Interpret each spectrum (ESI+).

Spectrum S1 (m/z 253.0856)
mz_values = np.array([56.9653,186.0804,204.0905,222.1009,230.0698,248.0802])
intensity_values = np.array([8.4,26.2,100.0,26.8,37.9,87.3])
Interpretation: Reads as calcium adduct ion (CaC10H17N2O3+). Estimated probability 0.69. tR 2.6 min.

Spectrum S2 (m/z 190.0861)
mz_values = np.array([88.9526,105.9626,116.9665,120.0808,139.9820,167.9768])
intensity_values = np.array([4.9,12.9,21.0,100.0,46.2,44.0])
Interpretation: Tentatively N-acetylphenylalanine, CC(=O)NC(Cc1ccccc1)C(=O)O (C11H13NO3, [M+H-H2O]+). Much of the strong signal is not assigned to this ion. tR 2.7 min.

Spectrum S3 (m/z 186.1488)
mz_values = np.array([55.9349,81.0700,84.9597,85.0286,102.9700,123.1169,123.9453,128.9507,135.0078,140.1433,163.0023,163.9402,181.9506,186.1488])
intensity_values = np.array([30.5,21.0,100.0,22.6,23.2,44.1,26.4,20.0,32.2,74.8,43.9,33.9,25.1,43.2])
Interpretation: C10H20NO2+; most likely C10H19NO2 as [M+H]+. No structure assigned. Much of the strong signal is not assigned to this ion. tR 2.7 min.

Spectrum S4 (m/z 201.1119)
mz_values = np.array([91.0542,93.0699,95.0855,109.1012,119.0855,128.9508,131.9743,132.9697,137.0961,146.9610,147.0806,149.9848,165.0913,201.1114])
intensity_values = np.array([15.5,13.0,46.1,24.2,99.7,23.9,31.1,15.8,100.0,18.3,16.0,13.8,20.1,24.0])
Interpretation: C10H17O4+; most likely C10H16O4 as [M+H]+. No structure assigned. Estimated probability 0.81. tR 2.7 min.
Annotated peaks: 91.0542 = C7H7+ | 93.0699 = C7H9+ | 95.0855 = C7H11+ | 109.1012 = C8H13+ (C2H4O4 lost) | 119.0855 = C9H11+ (CH6O4 lost) | 137.0961 = C9H13O+ (CH2O2 + H2O lost) | 147.0806 = C10H11O+ (3 H2O lost) | 165.0913 = C10H13O2+ (2 H2O lost) | 201.1114 = C10H17O4+ precursor

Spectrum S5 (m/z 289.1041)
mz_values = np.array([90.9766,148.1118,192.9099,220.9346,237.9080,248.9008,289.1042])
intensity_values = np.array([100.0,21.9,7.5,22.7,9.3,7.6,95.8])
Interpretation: Ion formula probably C11H22KO6+. This ion alone may not settle the call. Much of the strong signal is not assigned to this ion. tR 2.7 min.

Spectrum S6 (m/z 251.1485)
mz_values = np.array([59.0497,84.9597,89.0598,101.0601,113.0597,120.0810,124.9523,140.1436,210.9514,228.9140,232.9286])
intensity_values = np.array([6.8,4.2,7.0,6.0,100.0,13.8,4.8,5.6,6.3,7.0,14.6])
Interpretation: Ranked ion formulas (unconfirmed): C11H23O6+, score 0.58. The first would be C11H22O6 as [M+H]+. If C11H23O6+: fragments: 113.0597 C6H9O2+, 101.0601 C5H9O2+, 89.0598 C4H9O2+, 59.0497 C3H7O+. tR 2.7 min.

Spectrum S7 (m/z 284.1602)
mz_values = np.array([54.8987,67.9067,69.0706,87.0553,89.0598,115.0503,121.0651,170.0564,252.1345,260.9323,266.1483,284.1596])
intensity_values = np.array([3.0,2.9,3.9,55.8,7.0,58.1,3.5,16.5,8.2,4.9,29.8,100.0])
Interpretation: Ion formula probably C13H22N3O4+. Estimated probability 0.85. tR 2.8 min.
Annotated peaks: 69.0706 = C5H9+ | 87.0553 = C3H7N2O+ | 115.0503 = C4H7N2O2+ | 121.0651 = C8H9O+ | 170.0564 = C6H8N3O3+ | 252.1345 = C12H18N3O3+ (CH4O lost) | 284.1596 = C13H22N3O4+ precursor

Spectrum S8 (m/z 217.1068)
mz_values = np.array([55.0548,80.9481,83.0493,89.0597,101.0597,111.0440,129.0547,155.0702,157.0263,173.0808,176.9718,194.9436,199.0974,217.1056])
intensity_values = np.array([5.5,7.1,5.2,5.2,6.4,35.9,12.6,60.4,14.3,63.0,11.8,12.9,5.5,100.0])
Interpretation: C10H17O5+; most likely C10H16O5 as [M+H]+. No structure assigned. Estimated probability 0.78. tR 2.8 min.
Annotated peaks: 55.0548 = C4H7+ | 83.0493 = C5H7O+ | 89.0597 = C4H9O2+ | 101.0597 = C5H9O2+ | 111.0440 = C6H7O2+ | 129.0547 = C6H9O3+ (C4H8O2 lost) | 155.0702 = C8H11O3+ (C2H6O2 lost) | 173.0808 = C8H13O4+ (C2H4O lost) | 199.0974 = C10H15O4+ (H2O lost) | 217.1056 = C10H17O5+ precursor
Possible structures (probability): Lactone G (AA-DEG), O=C1CCCCC(=O)OCCOCCO1 as [M+H]+ 0.30 | bis(2-hydroxyethyl) hexanedioate, O=C(CCCCC(=O)OCCO)OCCO as [M+H-H2O]+ 0.17 | none of these 0.53

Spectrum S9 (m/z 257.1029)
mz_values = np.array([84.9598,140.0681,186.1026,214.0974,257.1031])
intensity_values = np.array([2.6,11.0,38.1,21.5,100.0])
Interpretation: Likely Lumiflavin, Cc1cc2nc3c(O)nc(=O)nc-3n(C)c2cc1C (C13H12N4O2, [M+H]+). Class: Pteridines and derivatives. Estimated probability 0.81. tR 2.8 min.
Annotated peaks: 186.1026 = C11H12N3+ (C2HNO2 lost) | 214.0974 = C12H12N3O+ (HNCO lost) | 257.1031 = C13H13N4O2+ precursor
Possible structures for C13H12N4O2 [M+H]+ (probability): Lumiflavin, Cc1cc2nc3c(O)nc(=O)nc-3n(C)c2cc1C 0.81 | none of these 0.19

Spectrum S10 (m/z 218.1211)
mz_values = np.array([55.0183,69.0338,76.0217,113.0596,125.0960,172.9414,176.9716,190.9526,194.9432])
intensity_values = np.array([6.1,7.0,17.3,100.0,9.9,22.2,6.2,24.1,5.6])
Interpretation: Low-mass fragments fit 125.0960 C8H13O+, 113.0596 C6H9O2+, 69.0338 C4H5O+, 55.0183 C3H3O+. Ranked ion formulas (unconfirmed): C10H20NO2S+, score 0.46. tR 2.9 min.

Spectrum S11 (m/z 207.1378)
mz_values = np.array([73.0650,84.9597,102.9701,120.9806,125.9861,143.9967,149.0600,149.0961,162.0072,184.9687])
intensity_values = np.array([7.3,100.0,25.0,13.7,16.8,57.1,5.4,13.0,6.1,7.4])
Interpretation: Ion formula probably C13H19O2+. The call may need more than this one scan. Much of the strong signal is not assigned to this ion. tR 2.9 min.

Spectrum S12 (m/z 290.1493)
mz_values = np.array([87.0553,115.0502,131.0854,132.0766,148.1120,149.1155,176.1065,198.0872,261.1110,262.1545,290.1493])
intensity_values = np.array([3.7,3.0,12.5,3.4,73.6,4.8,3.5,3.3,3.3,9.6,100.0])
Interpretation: Losses from the precursor: CO to 262.1545. Ranked ion formulas (unconfirmed): C15H20N3O3+, score 0.85. If C15H20N3O3+: main product ions: 262.1545 C14H20N3O2+, 198.0872 C8H12N3O3+, 176.1065 C11H14NO+, 148.1120 C10H14N+, 132.0766 C4H10N3O2+, 131.0854 C10H11+, 115.0502 C4H7N2O2+, 87.0553 C3H7N2O+. tR 2.9 min.

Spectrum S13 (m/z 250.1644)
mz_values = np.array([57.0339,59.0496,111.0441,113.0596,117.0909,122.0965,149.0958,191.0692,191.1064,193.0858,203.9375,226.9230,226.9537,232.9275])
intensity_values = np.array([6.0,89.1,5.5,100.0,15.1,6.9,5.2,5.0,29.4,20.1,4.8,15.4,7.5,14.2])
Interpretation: C11H24NO5+; most likely C11H20O5 as [M+NH4]+. No structure assigned. Estimated probability 0.82. tR 2.9 min.
Annotated peaks: 57.0339 = C3H5O+ | 59.0496 = C3H7O+ | 111.0441 = C6H7O2+ | 113.0596 = C6H9O2+ | 117.0909 = C6H13O2+ | 149.0958 = C10H13O+

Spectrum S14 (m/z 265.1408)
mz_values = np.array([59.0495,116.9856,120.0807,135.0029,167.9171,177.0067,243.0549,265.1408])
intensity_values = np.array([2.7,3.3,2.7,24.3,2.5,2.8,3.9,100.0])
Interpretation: Low-mass fragments fit 120.0807 C8H10N+, 59.0495 C3H7O+. tR 3.0 min.

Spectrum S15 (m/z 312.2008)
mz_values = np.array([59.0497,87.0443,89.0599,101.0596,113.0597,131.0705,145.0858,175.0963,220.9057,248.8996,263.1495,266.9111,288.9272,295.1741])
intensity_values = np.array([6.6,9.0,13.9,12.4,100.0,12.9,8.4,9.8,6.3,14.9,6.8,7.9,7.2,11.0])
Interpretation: Losses from the precursor: NH3 to 295.1741. Low-mass fragments fit 113.0597 C6H9O2+, 101.0596 C5H9O2+, 89.0599 C4H9O2+, 87.0443 C4H7O2+, 59.0497 C3H7O+. Ranked ion formulas (unconfirmed): C13H30NO7+, score 0.42. tR 3.0 min.
